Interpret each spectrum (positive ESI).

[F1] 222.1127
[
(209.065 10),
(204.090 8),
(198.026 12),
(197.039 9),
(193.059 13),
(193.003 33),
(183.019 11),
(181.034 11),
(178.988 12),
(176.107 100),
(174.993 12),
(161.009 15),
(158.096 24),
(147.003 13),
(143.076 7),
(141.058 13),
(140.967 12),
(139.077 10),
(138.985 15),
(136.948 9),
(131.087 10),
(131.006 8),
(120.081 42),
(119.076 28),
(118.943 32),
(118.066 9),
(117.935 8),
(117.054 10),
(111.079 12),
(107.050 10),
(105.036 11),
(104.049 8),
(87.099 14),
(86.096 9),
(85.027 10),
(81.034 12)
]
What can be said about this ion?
Ion C12H16NO3+, likely [M+H]+ of C12H15NO3; structure open. Some main peaks are unassigned, so the spectrum may be mixed. RT 1.9 min.

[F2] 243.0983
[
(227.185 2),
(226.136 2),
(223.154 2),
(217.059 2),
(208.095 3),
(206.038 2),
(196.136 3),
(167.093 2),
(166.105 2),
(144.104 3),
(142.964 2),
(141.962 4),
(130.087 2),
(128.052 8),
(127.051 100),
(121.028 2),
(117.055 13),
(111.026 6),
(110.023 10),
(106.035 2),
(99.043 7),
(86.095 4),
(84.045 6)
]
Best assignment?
Ion C10H15N2O5+, likely [M+H]+ of C10H14N2O5; structure open. A better scan would help confirm this. RT 1.9 min.
Fragment ions: 127.051 = C5H7N2O2+ | 117.055 = C5H9O3+ | 110.023 = C5H4NO2+ | 99.043 = C5H7O2+ | 84.045 = C4H6NO+
Ranked candidates for C10H14N2O5 [M+H]+: Thymidine, Cc1cn(C2CC(O)C(CO)O2)c(=O)[nH]c1=O: 0.23 | Cc1cn(CC2COC(CO)O2)c(=O)[nH]c1=O: 0.05 | Cc1cn(CC2OCC(CO)O2)c(=O)[nH]c1=O: 0.03 | Cc1cn(C2COC(CO)C2O)c(=O)[nH]c1=O: 0.03 | none of these: 0.66

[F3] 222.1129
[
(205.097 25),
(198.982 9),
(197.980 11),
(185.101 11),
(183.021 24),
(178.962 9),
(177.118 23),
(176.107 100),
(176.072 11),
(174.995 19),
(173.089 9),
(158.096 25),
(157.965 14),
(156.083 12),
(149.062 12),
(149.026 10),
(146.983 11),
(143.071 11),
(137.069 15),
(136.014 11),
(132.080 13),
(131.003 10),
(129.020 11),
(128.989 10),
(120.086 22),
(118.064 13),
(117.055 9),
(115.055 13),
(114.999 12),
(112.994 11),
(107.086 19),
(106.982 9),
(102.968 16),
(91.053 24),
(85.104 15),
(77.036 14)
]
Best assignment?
Ion C12H16NO3+, likely [M+H]+ of C12H15NO3; structure open. Some main peaks are unassigned, so the spectrum may be mixed. RT 2.0 min.

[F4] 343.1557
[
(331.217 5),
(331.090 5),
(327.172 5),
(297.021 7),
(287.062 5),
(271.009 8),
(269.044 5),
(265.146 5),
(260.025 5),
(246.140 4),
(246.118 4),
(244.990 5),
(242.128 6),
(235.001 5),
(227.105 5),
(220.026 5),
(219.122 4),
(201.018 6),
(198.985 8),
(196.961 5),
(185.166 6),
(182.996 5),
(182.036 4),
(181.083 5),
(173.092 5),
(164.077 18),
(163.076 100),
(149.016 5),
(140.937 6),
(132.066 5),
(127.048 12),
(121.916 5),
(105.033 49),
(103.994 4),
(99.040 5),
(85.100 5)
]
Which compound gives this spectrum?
[M+H]+ of C20H22O5; probably Di(propylene glycol) dibenzoate, CC(COCC(C)OC(=O)c1ccccc1)OC(=O)c1ccccc1 or a near isomer. Class: Benzene and substituted derivatives. RT 1.9 min.
Fragment ions: 163.076 = C10H11O2+ | 105.033 = C7H5O+
Ranked candidates for C20H22O5 [M+H]+: Di(propylene glycol) dibenzoate, CC(COCC(C)OC(=O)c1ccccc1)OC(=O)c1ccccc1: 0.45 | 2-(2-benzoyloxypropoxy)propyl benzoate, CC(COC(=O)c1ccccc1)OCC(C)OC(=O)c1ccccc1: 0.07 | 3-(3-benzoyloxypropoxy)propyl benzoate, O=C(OCCCOCCCOC(=O)c1ccccc1)c1ccccc1: 0.07 | none of these: 0.41

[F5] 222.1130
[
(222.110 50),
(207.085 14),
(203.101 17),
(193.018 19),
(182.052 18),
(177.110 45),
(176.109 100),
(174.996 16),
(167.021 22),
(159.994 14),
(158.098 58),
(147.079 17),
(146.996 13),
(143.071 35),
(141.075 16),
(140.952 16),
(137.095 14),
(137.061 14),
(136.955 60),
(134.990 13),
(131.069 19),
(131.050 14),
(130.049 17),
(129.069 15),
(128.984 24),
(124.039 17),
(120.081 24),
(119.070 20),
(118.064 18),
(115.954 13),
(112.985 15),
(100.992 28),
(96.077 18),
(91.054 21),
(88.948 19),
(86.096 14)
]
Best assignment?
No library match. No confident formula. Neutral losses: C3H9NO2 to 131.050. Fragments with one fitting formula: 130.049 C5H8NO3+, 124.039 C6H6NO2+, 120.081 C8H10N+, 91.054 C7H7+, 86.096 C5H12N+. Commonly read as 120.081 (phenylalanine immonium), 91.054 (benzyl or tropylium), though other structures fit. RT 2.0 min.

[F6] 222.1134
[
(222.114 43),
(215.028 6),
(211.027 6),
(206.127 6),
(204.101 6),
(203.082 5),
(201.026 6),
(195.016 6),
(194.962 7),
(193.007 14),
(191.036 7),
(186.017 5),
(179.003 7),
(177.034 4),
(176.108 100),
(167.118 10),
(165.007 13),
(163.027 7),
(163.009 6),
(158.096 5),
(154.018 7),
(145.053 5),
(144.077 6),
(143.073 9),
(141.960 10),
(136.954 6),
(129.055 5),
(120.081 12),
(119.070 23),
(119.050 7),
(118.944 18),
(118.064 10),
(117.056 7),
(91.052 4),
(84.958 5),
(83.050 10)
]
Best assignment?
Ion C12H16NO3+, likely [M+H]+ of C12H15NO3; structure open. RT 2.0 min.

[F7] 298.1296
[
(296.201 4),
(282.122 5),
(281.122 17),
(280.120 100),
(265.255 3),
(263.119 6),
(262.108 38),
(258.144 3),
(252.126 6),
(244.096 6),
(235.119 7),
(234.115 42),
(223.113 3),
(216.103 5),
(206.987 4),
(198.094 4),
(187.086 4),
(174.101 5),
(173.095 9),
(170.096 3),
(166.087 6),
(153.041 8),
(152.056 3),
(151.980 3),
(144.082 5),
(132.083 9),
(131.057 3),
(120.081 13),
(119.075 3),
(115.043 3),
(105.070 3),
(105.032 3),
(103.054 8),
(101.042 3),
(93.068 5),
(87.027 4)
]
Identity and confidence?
Ion formula C14H20NO6+; adduct and structure open. A better scan would help confirm this. RT 2.0 min.

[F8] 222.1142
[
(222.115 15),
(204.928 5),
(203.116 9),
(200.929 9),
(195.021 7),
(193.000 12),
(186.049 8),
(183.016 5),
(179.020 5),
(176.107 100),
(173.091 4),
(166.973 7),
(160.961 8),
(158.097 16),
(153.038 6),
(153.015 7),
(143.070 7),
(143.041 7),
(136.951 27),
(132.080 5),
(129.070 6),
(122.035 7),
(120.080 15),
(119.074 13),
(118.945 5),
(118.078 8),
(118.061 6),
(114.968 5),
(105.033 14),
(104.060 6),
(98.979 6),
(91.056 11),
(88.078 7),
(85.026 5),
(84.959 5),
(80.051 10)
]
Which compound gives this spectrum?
Ion C12H16NO3+, likely [M+H]+ of C12H15NO3; structure open. A better scan would help confirm this. RT 2.0 min.
Fragment ions: 222.115 = precursor | 176.107 = C11H14NO+ | 158.097 = C11H12N+ | 143.070 = C7H11O3+ | 132.080 = C9H10N+ | 129.070 = C10H9+ | 119.074 = C8H9N+• | 105.033 = C7H5O+
Ranked candidates for C12H15NO3 [M+H]+: 2-(2-oxopropylamino)-3-phenylpropanoic acid, CC(=O)CNC(Cc1ccccc1)C(=O)O: 0.12 | none of these: 0.88

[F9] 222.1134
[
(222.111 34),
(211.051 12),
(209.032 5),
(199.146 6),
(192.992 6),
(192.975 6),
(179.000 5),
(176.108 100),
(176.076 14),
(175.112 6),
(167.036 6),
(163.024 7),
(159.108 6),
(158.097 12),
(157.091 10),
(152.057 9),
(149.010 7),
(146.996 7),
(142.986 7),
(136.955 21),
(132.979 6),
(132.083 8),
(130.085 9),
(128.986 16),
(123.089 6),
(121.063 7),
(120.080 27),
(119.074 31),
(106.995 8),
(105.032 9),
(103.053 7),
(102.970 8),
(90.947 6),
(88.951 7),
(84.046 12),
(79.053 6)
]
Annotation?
Ion C12H16NO3+, likely [M+H]+ of C12H15NO3; structure open. RT 2.0 min.
Fragment ions: 222.111 = precursor | 176.108 = C11H14NO+ | 158.097 = C11H12N+ | 119.074 = C8H9N+• | 103.053 = C8H7+ | 79.053 = C6H7+

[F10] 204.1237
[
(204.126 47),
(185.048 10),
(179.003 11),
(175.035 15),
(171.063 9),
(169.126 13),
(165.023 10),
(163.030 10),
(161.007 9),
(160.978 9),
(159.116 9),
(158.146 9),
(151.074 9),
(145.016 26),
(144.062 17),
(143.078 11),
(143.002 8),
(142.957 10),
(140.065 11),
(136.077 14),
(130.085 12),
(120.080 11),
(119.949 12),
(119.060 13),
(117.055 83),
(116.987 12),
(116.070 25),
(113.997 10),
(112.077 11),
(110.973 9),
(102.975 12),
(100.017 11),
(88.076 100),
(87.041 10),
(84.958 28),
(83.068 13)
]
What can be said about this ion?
Ion formula C9H18NO4+; adduct and structure open. RT 1.9 min.

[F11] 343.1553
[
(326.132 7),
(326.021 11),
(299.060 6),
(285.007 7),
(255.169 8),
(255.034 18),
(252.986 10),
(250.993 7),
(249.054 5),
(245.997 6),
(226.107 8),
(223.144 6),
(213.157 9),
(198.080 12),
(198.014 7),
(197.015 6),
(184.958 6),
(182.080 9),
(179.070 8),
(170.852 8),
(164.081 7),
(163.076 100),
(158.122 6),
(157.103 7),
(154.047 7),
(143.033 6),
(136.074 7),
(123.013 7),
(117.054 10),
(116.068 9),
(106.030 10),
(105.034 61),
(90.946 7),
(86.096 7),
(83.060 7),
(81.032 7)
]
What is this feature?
[M+H]+ of C20H22O5; probably Di(propylene glycol) dibenzoate, CC(COCC(C)OC(=O)c1ccccc1)OC(=O)c1ccccc1 or a near isomer. RT 2.1 min.
Fragment ions: 179.070 = C10H11O3+ | 163.076 = C10H11O2+ | 117.054 = C5H9O3+ | 105.034 = C7H5O+
Ranked candidates for C20H22O5 [M+H]+: Di(propylene glycol) dibenzoate, CC(COCC(C)OC(=O)c1ccccc1)OC(=O)c1ccccc1: 0.36 | 2-(2-benzoyloxypropoxy)propyl benzoate, CC(COC(=O)c1ccccc1)OCC(C)OC(=O)c1ccccc1: 0.22 | 3-(3-benzoyloxypropoxy)propyl benzoate, O=C(OCCCOCCCOC(=O)c1ccccc1)c1ccccc1: 0.13 | 3-(2-benzoyloxypropoxy)propyl benzoate, CC(COCCCOC(=O)c1ccccc1)OC(=O)c1ccccc1: 0.03 | none of these: 0.26

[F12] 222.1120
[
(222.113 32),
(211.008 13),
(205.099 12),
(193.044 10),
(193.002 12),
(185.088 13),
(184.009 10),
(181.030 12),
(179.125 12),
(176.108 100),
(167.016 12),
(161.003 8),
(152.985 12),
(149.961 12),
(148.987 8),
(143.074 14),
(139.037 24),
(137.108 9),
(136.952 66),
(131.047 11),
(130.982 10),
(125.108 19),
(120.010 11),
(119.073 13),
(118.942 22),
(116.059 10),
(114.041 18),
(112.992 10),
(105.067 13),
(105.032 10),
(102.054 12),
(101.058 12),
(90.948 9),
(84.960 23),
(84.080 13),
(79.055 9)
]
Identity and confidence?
Tentative composition C12H16NO3+. A better scan would help confirm this. Some main peaks are unassigned, so the spectrum may be mixed. RT 1.9 min.

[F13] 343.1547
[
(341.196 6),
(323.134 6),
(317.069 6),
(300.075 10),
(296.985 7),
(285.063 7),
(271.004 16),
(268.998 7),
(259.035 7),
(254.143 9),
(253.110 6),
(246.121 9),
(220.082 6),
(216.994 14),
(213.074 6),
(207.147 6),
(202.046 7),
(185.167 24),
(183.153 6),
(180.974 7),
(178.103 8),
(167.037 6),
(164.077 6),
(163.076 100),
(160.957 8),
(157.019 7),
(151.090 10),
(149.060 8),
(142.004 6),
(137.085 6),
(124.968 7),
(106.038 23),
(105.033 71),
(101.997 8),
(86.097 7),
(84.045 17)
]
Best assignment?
[M+H]+ of C20H22O5; probably Di(propylene glycol) dibenzoate, CC(COCC(C)OC(=O)c1ccccc1)OC(=O)c1ccccc1 or a near isomer. RT 1.9 min.
Fragment ions: 163.076 = C10H11O2+ | 149.060 = C9H9O2+ | 105.033 = C7H5O+
Ranked candidates for C20H22O5 [M+H]+: Di(propylene glycol) dibenzoate, CC(COCC(C)OC(=O)c1ccccc1)OC(=O)c1ccccc1: 0.44 | 2-(2-benzoyloxypropoxy)propyl benzoate, CC(COC(=O)c1ccccc1)OCC(C)OC(=O)c1ccccc1: 0.25 | 3-(3-benzoyloxypropoxy)propyl benzoate, O=C(OCCCOCCCOC(=O)c1ccccc1)c1ccccc1: 0.14 | none of these: 0.17

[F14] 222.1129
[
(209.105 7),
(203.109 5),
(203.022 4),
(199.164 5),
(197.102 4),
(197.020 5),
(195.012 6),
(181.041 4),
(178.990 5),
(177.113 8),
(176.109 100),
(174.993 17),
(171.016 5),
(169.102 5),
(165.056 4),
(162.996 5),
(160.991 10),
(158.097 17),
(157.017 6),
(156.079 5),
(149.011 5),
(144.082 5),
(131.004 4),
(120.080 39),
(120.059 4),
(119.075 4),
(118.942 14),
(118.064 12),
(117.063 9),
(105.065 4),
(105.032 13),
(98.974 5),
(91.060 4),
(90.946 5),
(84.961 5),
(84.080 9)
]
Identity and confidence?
Ion C12H16NO3+, likely [M+H]+ of C12H15NO3; structure open. RT 2.0 min.

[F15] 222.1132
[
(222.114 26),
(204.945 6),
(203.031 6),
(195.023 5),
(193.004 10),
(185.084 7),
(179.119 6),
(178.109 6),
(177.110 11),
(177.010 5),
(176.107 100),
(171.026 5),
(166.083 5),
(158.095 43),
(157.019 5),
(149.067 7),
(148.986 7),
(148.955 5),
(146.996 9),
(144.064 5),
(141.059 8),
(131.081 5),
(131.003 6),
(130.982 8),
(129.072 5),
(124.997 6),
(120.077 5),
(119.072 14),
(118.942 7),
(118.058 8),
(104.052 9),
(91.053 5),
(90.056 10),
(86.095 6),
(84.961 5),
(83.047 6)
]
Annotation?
Ion C12H16NO3+, likely [M+H]+ of C12H15NO3; structure open. RT 2.1 min.
Fragment ions: 222.114 = precursor | 176.107 = C11H14NO+ | 90.056 = C3H8NO2+

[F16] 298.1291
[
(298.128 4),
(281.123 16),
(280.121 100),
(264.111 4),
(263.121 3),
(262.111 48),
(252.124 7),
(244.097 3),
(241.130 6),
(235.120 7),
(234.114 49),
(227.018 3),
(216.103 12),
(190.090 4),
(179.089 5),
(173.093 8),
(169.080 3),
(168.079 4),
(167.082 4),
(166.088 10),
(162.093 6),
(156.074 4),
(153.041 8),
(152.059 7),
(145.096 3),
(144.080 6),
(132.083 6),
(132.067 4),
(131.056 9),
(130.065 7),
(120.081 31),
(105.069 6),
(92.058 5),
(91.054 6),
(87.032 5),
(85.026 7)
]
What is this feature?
Ion formula C14H20NO6+; adduct and structure open. A better scan would help confirm this. RT 2.0 min.

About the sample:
Organism: Homo sapiens
Instrument: maXis
Sample: clinical group: rotavirus vaccine non-responder; cesarean delivery: No; treatment: antibiotic use: <6 months; extract: 90% ethanol; material: stool
Project: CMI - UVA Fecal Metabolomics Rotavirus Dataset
